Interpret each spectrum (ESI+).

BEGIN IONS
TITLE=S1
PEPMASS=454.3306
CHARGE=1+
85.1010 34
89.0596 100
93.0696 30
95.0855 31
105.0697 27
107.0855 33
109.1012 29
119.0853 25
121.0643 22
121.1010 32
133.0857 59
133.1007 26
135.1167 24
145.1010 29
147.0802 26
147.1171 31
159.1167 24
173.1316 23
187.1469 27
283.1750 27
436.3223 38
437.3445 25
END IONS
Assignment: Fragments with one fitting formula: 159.1167 C12H15+, 147.1171 C11H15+, 135.1167 C10H15+, 121.1010 C9H13+, 121.0643 C8H9O+, 119.0853 C9H11+, 109.1012 C8H13+, 107.0855 C8H11+, 105.0697 C8H9+, 95.0855 C7H11+, 93.0696 C7H9+, 89.0596 C4H9O2+, 85.1010 C6H13+. No confident formula. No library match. Observed at 10.4 min.

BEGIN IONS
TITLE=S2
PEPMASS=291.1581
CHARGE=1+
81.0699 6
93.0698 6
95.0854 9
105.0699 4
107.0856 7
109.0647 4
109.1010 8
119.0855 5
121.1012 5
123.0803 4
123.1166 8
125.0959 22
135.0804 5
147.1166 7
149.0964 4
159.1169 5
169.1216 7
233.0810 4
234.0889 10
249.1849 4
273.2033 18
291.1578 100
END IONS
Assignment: Fragments with one fitting formula: 169.1216 C10H17O2+, 159.1169 C12H15+, 147.1166 C11H15+, 135.0804 C9H11O+, 125.0959 C8H13O+, 123.1166 C9H15+, 123.0803 C8H11O+, 121.1012 C9H13+, 119.0855 C9H11+, 109.1010 C8H13+, 109.0647 C7H9O+, 107.0856 C8H11+, 105.0699 C8H9+, 95.0854 C7H11+, 93.0698 C7H9+, 81.0699 C6H9+. No confident formula. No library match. Observed at 10.5 min.

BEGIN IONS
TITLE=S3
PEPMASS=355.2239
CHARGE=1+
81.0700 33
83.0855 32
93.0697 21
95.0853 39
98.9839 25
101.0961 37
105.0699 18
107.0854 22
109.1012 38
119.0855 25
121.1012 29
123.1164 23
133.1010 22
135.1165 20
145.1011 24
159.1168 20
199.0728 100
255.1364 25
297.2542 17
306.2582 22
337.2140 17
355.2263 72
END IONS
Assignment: Fragments with one fitting formula: 159.1168 C12H15+, 135.1165 C10H15+, 123.1164 C9H15+, 121.1012 C9H13+, 119.0855 C9H11+, 109.1012 C8H13+, 107.0854 C8H11+, 105.0699 C8H9+, 101.0961 C6H13O+, 95.0853 C7H11+, 93.0697 C7H9+, 83.0855 C6H11+, 81.0700 C6H9+. No confident formula. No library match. Observed at 10.3 min.

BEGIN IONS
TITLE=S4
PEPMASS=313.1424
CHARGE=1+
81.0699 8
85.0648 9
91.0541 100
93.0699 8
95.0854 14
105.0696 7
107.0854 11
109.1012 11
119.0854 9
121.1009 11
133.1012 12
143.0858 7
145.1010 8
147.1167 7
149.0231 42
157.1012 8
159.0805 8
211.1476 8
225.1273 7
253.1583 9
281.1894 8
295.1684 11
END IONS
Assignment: Fragments with one fitting formula: 157.1012 C12H13+, 147.1167 C11H15+, 143.0858 C11H11+, 121.1009 C9H13+, 119.0854 C9H11+, 109.1012 C8H13+, 107.0854 C8H11+, 105.0696 C8H9+, 95.0854 C7H11+, 93.0699 C7H9+, 91.0541 C7H7+, 85.0648 C5H9O+, 81.0699 C6H9+. No confident formula. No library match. Observed at 10.5 min.

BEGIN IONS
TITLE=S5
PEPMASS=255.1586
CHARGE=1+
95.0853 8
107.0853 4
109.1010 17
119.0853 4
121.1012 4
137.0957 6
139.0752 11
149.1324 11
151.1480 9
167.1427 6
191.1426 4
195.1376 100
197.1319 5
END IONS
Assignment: Fragments with one fitting formula: 167.1427 C11H19O+, 151.1480 C11H19+, 149.1324 C11H17+, 139.0752 C8H11O2+, 137.0957 C9H13O+, 109.1010 C8H13+, 95.0853 C7H11+. No confident formula. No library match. Observed at 10.5 min.

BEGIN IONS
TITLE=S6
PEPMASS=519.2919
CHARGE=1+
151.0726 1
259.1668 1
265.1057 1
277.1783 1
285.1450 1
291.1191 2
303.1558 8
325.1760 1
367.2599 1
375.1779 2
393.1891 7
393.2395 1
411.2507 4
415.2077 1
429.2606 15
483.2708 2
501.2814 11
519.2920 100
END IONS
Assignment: No confident formula. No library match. Observed at 10.3 min.

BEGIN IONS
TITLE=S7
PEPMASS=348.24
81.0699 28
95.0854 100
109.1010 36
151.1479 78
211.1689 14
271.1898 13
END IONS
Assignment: Fragments with one fitting formula: 151.1479 C11H19+, 109.1010 C8H13+, 95.0854 C7H11+, 81.0699 C6H9+. No confident formula. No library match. Observed at 10.2 min.

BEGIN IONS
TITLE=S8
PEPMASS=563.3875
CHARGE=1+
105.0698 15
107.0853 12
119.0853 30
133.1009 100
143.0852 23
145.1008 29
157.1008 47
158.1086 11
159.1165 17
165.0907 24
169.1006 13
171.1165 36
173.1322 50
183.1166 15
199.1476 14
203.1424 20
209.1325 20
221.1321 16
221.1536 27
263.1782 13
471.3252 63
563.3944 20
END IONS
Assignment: Fragments with one fitting formula: 173.1322 C13H17+, 171.1165 C13H15+, 169.1006 C13H13+, 165.0907 C10H13O2+, 159.1165 C12H15+, 157.1008 C12H13+, 143.0852 C11H11+, 119.0853 C9H11+, 107.0853 C8H11+, 105.0698 C8H9+. No confident formula. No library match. Observed at 10.5 min.

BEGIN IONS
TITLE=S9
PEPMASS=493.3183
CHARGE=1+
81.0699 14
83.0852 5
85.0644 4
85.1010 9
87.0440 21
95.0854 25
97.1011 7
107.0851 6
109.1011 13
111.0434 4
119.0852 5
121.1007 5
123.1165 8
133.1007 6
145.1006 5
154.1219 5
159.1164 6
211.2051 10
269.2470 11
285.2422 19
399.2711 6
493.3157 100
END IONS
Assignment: Fragments with one fitting formula: 159.1164 C12H15+, 154.1219 C9H16NO+, 123.1165 C9H15+, 121.1007 C9H13+, 119.0852 C9H11+, 111.0434 C6H7O2+, 109.1011 C8H13+, 107.0851 C8H11+, 97.1011 C7H13+, 95.0854 C7H11+, 87.0440 C4H7O2+, 85.1010 C6H13+, 85.0644 C5H9O+, 83.0852 C6H11+, 81.0699 C6H9+. No confident formula. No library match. Observed at 10.4 min.

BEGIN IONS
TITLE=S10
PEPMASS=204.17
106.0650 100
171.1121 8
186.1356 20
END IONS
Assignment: No confident formula. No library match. Observed at 10.4 min.

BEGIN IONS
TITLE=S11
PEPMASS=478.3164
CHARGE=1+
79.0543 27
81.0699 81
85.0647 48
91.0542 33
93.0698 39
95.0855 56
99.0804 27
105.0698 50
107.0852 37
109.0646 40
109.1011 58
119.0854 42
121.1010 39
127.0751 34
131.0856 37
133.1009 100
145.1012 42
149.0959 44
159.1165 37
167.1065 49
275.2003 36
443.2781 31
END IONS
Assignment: Fragments with one fitting formula: 167.1065 C10H15O2+, 159.1165 C12H15+, 149.0959 C10H13O+, 131.0856 C10H11+, 127.0751 C7H11O2+, 121.1010 C9H13+, 119.0854 C9H11+, 109.1011 C8H13+, 109.0646 C7H9O+, 107.0852 C8H11+, 105.0698 C8H9+, 99.0804 C6H11O+, 95.0855 C7H11+, 93.0698 C7H9+, 91.0542 C7H7+, 85.0647 C5H9O+, 81.0699 C6H9+, 79.0543 C6H7+. No confident formula. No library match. Observed at 10.4 min.

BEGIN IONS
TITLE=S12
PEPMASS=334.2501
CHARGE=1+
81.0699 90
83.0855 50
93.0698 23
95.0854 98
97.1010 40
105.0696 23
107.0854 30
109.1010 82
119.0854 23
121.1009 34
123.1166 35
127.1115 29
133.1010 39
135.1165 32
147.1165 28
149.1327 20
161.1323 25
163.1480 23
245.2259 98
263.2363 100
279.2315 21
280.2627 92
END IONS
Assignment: Fragments with one fitting formula: 163.1480 C12H19+, 161.1323 C12H17+, 149.1327 C11H17+, 147.1165 C11H15+, 135.1165 C10H15+, 127.1115 C8H15O+, 123.1166 C9H15+, 121.1009 C9H13+, 119.0854 C9H11+, 109.1010 C8H13+, 107.0854 C8H11+, 105.0696 C8H9+, 97.1010 C7H13+, 95.0854 C7H11+, 93.0698 C7H9+, 83.0855 C6H11+, 81.0699 C6H9+. No confident formula. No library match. Observed at 10.4 min.

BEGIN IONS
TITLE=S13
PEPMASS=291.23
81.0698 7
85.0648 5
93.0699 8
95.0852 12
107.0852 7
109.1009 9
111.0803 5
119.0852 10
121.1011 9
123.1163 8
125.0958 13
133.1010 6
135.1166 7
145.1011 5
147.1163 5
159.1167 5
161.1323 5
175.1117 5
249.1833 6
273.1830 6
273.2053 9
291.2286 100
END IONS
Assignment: Fragments with one fitting formula: 161.1323 C12H17+, 159.1167 C12H15+, 147.1163 C11H15+, 135.1166 C10H15+, 125.0958 C8H13O+, 123.1163 C9H15+, 121.1011 C9H13+, 119.0852 C9H11+, 111.0803 C7H11O+, 109.1009 C8H13+, 107.0852 C8H11+, 95.0852 C7H11+, 93.0699 C7H9+, 85.0648 C5H9O+, 81.0698 C6H9+. No confident formula. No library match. Observed at 10.5 min.

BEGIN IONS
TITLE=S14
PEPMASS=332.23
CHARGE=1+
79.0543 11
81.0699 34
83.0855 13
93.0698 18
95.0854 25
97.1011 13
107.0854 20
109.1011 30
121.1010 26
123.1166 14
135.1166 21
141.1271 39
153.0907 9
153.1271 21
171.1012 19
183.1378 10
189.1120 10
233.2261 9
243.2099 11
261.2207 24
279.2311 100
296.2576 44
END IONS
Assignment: Fragments with one fitting formula: 153.1271 C10H17O+, 141.1271 C9H17O+, 135.1166 C10H15+, 123.1166 C9H15+, 121.1010 C9H13+, 109.1011 C8H13+, 107.0854 C8H11+, 97.1011 C7H13+, 95.0854 C7H11+, 93.0698 C7H9+, 83.0855 C6H11+, 81.0699 C6H9+, 79.0543 C6H7+. No confident formula. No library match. Observed at 10.5 min.

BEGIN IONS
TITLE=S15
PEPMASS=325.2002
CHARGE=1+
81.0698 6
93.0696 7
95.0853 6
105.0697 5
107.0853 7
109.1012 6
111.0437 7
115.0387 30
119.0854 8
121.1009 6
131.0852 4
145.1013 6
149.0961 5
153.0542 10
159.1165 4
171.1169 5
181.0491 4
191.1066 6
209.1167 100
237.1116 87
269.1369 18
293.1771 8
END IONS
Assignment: Fragments with one fitting formula: 171.1169 C13H15+, 153.0542 C8H9O3+, 121.1009 C9H13+, 119.0854 C9H11+, 115.0387 C5H7O3+, 111.0437 C6H7O2+, 109.1012 C8H13+, 107.0853 C8H11+, 95.0853 C7H11+, 93.0696 C7H9+, 81.0698 C6H9+. No confident formula. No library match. Observed at 10.2 min.

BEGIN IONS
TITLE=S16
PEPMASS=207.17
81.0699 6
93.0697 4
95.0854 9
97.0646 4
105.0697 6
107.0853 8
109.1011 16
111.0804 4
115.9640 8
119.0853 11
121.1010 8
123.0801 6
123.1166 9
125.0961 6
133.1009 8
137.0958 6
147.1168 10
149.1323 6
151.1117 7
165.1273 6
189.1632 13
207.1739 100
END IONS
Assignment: No confident formula. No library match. Observed at 10.3 min.

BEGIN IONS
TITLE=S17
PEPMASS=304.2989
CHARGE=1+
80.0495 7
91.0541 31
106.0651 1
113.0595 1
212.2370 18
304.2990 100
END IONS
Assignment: Fragments with one fitting formula: 91.0541 C7H7+, 80.0495 C5H6N+. No confident formula. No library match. Observed at 10.2 min.

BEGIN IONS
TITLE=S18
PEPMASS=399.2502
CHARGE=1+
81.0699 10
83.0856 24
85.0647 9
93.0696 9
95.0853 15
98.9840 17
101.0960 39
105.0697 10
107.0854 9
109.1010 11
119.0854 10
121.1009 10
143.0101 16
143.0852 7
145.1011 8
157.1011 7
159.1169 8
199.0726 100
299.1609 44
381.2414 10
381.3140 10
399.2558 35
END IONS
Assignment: Fragments with one fitting formula: 159.1169 C12H15+, 157.1011 C12H13+, 143.0852 C11H11+, 121.1009 C9H13+, 119.0854 C9H11+, 109.1010 C8H13+, 107.0854 C8H11+, 105.0697 C8H9+, 101.0960 C6H13O+, 95.0853 C7H11+, 93.0696 C7H9+, 85.0647 C5H9O+, 83.0856 C6H11+, 81.0699 C6H9+. No confident formula. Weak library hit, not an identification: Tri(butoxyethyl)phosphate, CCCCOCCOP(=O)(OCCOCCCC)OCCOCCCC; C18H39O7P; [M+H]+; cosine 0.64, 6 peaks. Observed at 10.5 min.

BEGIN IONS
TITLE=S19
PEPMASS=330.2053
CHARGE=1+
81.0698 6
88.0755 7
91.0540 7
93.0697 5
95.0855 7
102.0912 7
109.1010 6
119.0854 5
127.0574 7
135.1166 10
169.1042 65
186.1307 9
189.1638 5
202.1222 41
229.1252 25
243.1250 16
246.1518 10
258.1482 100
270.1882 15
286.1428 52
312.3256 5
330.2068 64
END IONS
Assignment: Fragments with one fitting formula: 135.1166 C10H15+, 119.0854 C9H11+, 109.1010 C8H13+, 102.0912 C5H12NO+, 95.0855 C7H11+, 91.0540 C7H7+, 88.0755 C4H10NO+, 81.0698 C6H9+. No confident formula. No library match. Observed at 10.5 min.

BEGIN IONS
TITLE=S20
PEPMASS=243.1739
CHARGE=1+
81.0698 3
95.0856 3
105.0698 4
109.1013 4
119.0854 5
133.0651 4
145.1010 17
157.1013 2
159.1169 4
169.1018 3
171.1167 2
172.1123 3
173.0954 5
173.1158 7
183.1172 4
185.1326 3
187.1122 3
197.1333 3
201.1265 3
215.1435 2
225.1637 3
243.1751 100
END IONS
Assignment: Fragments with one fitting formula: 173.0954 C12H13O+, 172.1123 C12H14N+, 171.1167 C13H15+, 159.1169 C12H15+, 157.1013 C12H13+, 119.0854 C9H11+, 109.1013 C8H13+, 105.0698 C8H9+, 95.0856 C7H11+, 81.0698 C6H9+. No confident formula. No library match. Observed at 10.4 min.

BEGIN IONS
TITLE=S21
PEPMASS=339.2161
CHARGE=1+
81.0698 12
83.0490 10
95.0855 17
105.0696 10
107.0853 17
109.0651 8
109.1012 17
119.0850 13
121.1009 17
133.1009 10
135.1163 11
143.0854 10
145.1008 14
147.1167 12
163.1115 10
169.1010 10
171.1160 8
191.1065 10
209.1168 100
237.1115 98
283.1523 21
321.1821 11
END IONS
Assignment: Fragments with one fitting formula: 163.1115 C11H15O+, 147.1167 C11H15+, 135.1163 C10H15+, 121.1009 C9H13+, 119.0850 C9H11+, 109.1012 C8H13+, 109.0651 C7H9O+, 107.0853 C8H11+, 105.0696 C8H9+, 95.0855 C7H11+, 83.0490 C5H7O+, 81.0698 C6H9+. No confident formula. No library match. Observed at 10.3 min.

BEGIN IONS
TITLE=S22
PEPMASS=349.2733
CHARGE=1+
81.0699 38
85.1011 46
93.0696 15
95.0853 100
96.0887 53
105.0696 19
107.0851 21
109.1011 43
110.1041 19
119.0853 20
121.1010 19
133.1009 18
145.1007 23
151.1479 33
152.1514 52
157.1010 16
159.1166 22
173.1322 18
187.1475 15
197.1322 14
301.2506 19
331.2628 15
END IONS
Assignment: Fragments with one fitting formula: 173.1322 C13H17+, 159.1166 C12H15+, 151.1479 C11H19+, 121.1010 C9H13+, 119.0853 C9H11+, 109.1011 C8H13+, 107.0851 C8H11+, 105.0696 C8H9+, 95.0853 C7H11+, 93.0696 C7H9+, 85.1011 C6H13+, 81.0699 C6H9+. No confident formula. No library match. Observed at 10.2 min.
